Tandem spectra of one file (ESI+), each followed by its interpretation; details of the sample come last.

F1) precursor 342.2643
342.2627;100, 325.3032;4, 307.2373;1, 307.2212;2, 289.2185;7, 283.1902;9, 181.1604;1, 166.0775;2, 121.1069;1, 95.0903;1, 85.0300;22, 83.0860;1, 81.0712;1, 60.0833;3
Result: Ion formula probably C19H36NO4+. Confidence 0.80. RT = 0.5 min.
Peak assignments: 81.0712 C6H9+ | 83.0860 C6H11+ | 85.0300 C4H5O2+ | 181.1604 C12H21O+ | 283.1902 C16H27O4+ (C3H9N lost) | 289.2185 C19H29O2+ (2 H2O + NH3 lost) | 342.2627 C19H36NO4+ (precursor)

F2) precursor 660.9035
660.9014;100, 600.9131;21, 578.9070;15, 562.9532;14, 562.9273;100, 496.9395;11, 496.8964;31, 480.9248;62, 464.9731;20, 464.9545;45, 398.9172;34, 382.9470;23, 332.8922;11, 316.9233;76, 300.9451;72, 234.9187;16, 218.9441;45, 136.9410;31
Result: Reads as inorganic or metal-containing ion. Confidence 0.80. RT = 0.4 min

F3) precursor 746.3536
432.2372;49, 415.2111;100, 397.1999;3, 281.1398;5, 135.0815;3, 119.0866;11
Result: Low-mass fragments fit 119.0866 C9H11+. Ranked ion formulas (unconfirmed): C35H56NO16+, score 0.16. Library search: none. RT = 0.7 min

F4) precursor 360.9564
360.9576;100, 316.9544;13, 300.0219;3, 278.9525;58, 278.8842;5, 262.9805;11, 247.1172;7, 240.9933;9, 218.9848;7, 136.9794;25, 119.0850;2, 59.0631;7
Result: Reads as inorganic or metal-containing ion. Confidence 0.80. RT = 0.5 min

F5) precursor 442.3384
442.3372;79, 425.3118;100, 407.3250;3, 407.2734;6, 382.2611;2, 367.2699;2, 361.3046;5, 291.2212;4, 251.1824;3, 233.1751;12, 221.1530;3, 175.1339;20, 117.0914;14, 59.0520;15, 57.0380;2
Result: Likely PPG (7), CC(O)COC(C)COC(C)COC(C)COC(C)COC(C)COC(C)CO or a close isomer (C21H44O8, [M+NH4]+). Class: Organooxygen compounds. Confidence 0.77. RT = 0.6 min.
Peak assignments: 117.0914 C6H13O2+ | 175.1339 C9H19O3+ | 233.1751 C12H25O4+ | 425.3118 C21H45O8+ (NH3 lost) | 442.3372 C21H48NO8+ (precursor)
Possible structures for C21H44O8 [M+NH4]+ (probability): PPG (7), CC(O)COC(C)COC(C)COC(C)COC(C)COC(C)COC(C)CO (0.41) | CC(O)COCC(C)OCC(C)OCC(C)OCC(C)OCC(C)OCC(C)O (0.07) | OCCCOCCCOCCCOCCCOCCCOCCCOCCCO (0.06) | other (0.46)

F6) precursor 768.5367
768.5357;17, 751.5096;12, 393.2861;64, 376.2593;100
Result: Tentatively CC(C)(C)C(=O)Nc1cc(NC(=O)C(C)(C)C)cc(NC(=O)C(C)(C)C)c1 (C21H33N3O3, [2M+NH4]+). This ion alone may not settle the call. Confidence 0.52. RT = 0.6 min.
Peak assignments: 751.5096 C42H67N6O6+ (NH3 lost) | 768.5357 C42H70N7O6+ (precursor)

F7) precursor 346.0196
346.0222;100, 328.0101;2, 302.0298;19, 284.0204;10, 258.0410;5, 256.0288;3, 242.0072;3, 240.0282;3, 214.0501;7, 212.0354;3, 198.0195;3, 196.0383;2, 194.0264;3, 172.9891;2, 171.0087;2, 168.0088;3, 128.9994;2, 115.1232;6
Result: Reads as metal adduct ion. Confidence 0.65. RT = 0.5 min

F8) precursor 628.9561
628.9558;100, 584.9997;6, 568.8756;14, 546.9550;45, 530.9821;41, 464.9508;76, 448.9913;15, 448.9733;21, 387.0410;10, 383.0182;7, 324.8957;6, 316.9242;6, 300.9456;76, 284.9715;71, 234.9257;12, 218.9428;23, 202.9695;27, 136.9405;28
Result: Reads as inorganic or metal-containing ion. Confidence 0.80. RT = 0.4 min

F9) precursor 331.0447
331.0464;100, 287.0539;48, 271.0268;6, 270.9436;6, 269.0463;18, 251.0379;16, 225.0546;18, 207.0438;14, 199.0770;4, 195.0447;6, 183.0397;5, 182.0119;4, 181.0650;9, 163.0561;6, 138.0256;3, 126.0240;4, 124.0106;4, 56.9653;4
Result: Likely calcium adduct ion: CaC10H15N2O8+. Confidence 0.79. RT = 0.5 min

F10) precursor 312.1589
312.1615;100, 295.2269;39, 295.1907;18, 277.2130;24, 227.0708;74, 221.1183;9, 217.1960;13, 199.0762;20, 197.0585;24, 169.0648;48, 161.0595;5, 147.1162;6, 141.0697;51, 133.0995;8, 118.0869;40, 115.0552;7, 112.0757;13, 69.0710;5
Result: Tentatively Piperettine, O=C(C=CC=CC=Cc1ccc2c(c1)OCO2)N1CCCCC1 (C19H21NO3, [M+H]+). Confidence 0.68. RT = 0.8 min.
Peak assignments: 69.0710 C5H9+ | 112.0757 C6H10NO+ | 115.0552 C9H7+ | 118.0869 C5H12NO2+ | 141.0697 C11H9+ | 147.1162 C11H15+ | 161.0595 C10H9O2+ | 169.0648 C12H9O+ | 199.0762 C13H11O2+ | 221.1183 C13H17O3+ (C6H5N lost) | 227.0708 C14H11O3+ (C5H11N lost) | 312.1615 C19H22NO3+ (precursor)
Possible structures for C19H21NO3 [M+H]+ (probability): Piperettine, O=C(C=CC=CC=Cc1ccc2c(c1)OCO2)N1CCCCC1 (0.68) | other (0.32)

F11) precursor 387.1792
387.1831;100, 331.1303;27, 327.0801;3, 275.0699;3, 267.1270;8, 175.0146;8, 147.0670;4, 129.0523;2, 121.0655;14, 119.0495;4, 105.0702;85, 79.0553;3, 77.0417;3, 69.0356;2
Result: Tentatively Cc1ccc(C2OC3COC(c4ccc(C)cc4)OC3C(C(O)CO)O2)cc1 (C22H26O6, [M+H]+). Confidence 0.51. RT = 0.7 min.
Peak assignments: 105.0702 C8H9+ | 119.0495 C8H7O+ | 121.0655 C8H9O+ | 387.1831 C22H27O6+ (precursor)
Possible structures for C22H26O6 [M+H]+ (probability): Cc1ccc(C2OC3COC(c4ccc(C)cc4)OC3C(C(O)CO)O2)cc1 (0.51) | Cc1ccc(C2OCC(C(O)C(O)C3COC(c4ccc(C)cc4)O3)O2)cc1 (0.05) | other (0.44)

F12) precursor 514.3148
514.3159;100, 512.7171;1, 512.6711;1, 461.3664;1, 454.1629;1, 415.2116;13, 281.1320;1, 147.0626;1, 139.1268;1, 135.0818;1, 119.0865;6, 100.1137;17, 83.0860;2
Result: Low-mass fragments fit 135.0818 C9H11O+, 119.0865 C9H11+, 100.1137 C6H14N+, 83.0860 C6H11+. Ranked ion formulas (unconfirmed): C30H44NO6+, score 0.44. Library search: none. RT = 0.7 min

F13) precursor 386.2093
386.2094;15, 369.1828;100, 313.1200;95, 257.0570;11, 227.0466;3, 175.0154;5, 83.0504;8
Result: Ion formula probably C19H33NO5P+. Confidence 0.57. RT = 0.9 min.
Peak assignments: 83.0504 C5H7O+ | 175.0154 C6H8O4P+ | 257.0570 C11H14O5P+ | 313.1200 C15H22O5P+ (C4H11N lost) | 369.1828 C19H30O5P+ (NH3 lost) | 386.2094 C19H33NO5P+ (precursor)

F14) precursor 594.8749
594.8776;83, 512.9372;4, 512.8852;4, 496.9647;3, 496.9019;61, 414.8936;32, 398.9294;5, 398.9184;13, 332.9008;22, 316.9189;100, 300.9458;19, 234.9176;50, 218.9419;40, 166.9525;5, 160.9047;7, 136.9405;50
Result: Reads as inorganic or metal-containing ion. Confidence 0.80. RT = 0.4 min

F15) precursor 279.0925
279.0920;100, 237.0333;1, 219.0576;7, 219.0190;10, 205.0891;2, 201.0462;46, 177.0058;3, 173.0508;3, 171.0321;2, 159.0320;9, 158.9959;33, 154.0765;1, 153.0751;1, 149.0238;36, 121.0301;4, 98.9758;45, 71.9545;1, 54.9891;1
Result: [M+H]+ of C18H15OP: Triphenylphosphine oxide, O=P(c1ccccc1)(c1ccccc1)c1ccccc1, or an isomer much like it. RT = 0.9 min

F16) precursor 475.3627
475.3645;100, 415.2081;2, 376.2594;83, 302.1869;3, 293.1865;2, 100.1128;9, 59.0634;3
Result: Low-mass fragments fit 100.1128 C6H14N+. Ranked ion formulas (unconfirmed): C27H47N4O3+, score 0.14. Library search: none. RT = 0.6 min

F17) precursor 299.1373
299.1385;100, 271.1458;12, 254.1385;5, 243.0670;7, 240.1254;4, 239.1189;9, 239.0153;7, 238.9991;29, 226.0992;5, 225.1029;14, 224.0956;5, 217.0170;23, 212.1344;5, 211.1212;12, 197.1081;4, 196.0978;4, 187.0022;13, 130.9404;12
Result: Ion formula probably C17H19N2O3+. A better scan would help confirm this. RT = 0.5 min

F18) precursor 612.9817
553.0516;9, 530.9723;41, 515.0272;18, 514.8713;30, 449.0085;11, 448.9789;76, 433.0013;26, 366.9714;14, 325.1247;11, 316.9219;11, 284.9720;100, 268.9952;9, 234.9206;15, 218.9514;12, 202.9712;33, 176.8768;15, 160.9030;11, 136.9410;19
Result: Reads as inorganic or metal-containing ion. A better scan would help confirm this. Confidence 0.78. RT = 0.4 min

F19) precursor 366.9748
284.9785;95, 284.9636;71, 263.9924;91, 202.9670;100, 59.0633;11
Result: Reads as inorganic or metal-containing ion. A better scan would help confirm this. Confidence 0.78. RT = 0.5 min

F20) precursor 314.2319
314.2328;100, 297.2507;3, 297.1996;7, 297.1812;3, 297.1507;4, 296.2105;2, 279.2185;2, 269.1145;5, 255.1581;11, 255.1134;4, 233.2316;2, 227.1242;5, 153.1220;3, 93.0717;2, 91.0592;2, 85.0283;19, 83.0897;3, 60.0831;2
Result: Composition C17H32NO4+; not identified further. RT = 0.5 min

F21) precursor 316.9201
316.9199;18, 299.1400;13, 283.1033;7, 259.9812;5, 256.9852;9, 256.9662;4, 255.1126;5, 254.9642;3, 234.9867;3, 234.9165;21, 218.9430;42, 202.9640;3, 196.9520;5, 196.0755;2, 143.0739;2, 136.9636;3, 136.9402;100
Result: Likely salt cluster ion: C4H9O8PNaK2+. Confidence 0.97. RT = 0.5 min

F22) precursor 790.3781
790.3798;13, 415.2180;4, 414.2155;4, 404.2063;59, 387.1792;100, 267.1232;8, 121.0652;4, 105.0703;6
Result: Ion C44H56NO12+, likely [2M+NH4]+ of C22H26O6; structure open. This ion alone may not settle the call. Confidence 0.75. RT = 0.5 min.
Peak assignments: 105.0703 C8H9+ | 121.0652 C8H9O+ | 267.1232 C14H19O5+ | 387.1792 C22H27O6+ | 404.2063 C22H30NO6+ | 790.3798 C44H56NO12+ (precursor)

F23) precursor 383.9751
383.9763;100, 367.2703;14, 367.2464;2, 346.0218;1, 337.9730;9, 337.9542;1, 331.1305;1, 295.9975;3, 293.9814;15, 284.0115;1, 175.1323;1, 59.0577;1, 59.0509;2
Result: Ion formula probably C15H11ClNO5S2+. Confidence 0.56. RT = 0.5 min.
Peak assignments: 284.0115 C15H7ClNO3+ (H4O2S2 lost) | 293.9814 C13H9ClNOS2+ (C2H2O4 lost) | 295.9975 C13H11ClNOS2+ (C2O4 lost) | 337.9730 C14H9ClNO3S2+ (CH2O2 lost) | 383.9763 C15H11ClNO5S2+ (precursor)
Possible structures for C15H10ClNO5S2 [M+H]+ (probability): O=C(O)CC12CSc3[nH]c(=O)sc3C1c1cc(Cl)ccc1OC2=O (0.29) | other (0.71)

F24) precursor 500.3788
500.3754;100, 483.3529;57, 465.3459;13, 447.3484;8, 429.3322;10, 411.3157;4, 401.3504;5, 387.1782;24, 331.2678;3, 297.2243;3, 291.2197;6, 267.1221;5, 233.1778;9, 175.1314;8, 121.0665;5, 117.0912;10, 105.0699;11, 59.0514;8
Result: Losses from the precursor: NH3 to 483.3529, H2O + NH3 to 465.3459. Low-mass fragments fit 105.0699 C8H9+. No formula scored well. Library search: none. RT = 0.5 min

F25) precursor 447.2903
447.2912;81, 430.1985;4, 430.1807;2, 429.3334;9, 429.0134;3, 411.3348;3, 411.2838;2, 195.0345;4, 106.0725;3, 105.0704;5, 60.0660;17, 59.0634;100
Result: Composition C21H44NaO8+; not identified further. This ion alone may not settle the call. RT = 0.6 min

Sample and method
Organism: Homo sapiens
Study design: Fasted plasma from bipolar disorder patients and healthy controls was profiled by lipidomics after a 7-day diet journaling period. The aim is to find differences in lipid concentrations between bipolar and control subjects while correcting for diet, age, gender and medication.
Material: fasted plasma
Clinical group: bipolar disorder (type I)
Method: positive mode QTOF
Data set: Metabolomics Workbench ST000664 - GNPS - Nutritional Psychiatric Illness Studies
